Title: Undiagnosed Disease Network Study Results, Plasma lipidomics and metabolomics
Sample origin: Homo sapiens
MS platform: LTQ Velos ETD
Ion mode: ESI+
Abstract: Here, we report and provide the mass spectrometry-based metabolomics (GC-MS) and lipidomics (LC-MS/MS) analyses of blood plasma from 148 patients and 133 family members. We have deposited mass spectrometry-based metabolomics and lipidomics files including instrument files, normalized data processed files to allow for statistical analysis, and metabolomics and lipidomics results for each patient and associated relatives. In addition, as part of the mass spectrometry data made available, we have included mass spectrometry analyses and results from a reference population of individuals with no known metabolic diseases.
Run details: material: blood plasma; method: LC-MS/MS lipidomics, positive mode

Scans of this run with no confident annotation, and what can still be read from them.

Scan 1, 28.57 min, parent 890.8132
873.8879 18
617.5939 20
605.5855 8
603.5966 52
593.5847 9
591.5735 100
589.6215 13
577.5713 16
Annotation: Composition C56H108NO6+; not identified further. This scan alone may not settle the call.

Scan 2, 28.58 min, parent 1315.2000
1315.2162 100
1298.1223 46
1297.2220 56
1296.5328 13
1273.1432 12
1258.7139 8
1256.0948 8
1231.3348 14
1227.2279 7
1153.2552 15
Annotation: Composition C90H156NO4+; not identified further. Another ion of the same compound would help confirm this. Much of the strong signal is not assigned to this ion.

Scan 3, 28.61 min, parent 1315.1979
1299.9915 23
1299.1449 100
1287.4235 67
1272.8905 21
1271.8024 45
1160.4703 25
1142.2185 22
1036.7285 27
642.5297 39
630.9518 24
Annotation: Ion formula probably C90H156NO4+. Another ion of the same compound would help confirm this. Much of the strong signal is not assigned to this ion.

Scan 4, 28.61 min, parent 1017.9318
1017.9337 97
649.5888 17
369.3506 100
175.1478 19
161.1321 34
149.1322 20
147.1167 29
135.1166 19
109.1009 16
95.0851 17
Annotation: Fragments with one fitting formula: 161.1321 C12H17+, 149.1322 C11H17+, 147.1167 C11H15+, 135.1166 C10H15+, 109.1009 C8H13+, 95.0851 C7H11+.

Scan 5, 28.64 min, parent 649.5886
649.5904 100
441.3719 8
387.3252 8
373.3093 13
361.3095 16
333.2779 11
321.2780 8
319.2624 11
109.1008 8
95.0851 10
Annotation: Ion formula probably C45H77O2+. Confidence 0.77.
Fragment ions: m/z 649.5904 C45H77O2+ precursor; m/z 441.3719 C30H49O2+; m/z 387.3252 C26H43O2+; m/z 373.3093 C25H41O2+; m/z 361.3095 C24H41O2+; m/z 333.2779 C22H37O2+; m/z 321.2780 C21H37O2+; m/z 319.2624 C21H35O2+; m/z 109.1008 C8H13+; m/z 95.0851 C7H11+

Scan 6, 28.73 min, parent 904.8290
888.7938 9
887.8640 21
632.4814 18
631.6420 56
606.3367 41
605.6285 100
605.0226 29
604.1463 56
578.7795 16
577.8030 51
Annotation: Ion formula probably C57H110NO6+.

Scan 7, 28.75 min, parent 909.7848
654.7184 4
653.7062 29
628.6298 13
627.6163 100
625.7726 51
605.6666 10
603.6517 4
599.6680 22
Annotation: Composition C57H106NaO6+; not identified further. This scan alone may not settle the call.

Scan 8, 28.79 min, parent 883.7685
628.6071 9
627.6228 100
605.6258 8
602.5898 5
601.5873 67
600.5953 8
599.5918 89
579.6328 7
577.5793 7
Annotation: Composition C55H104NaO6+; not identified further. This scan alone may not settle the call.
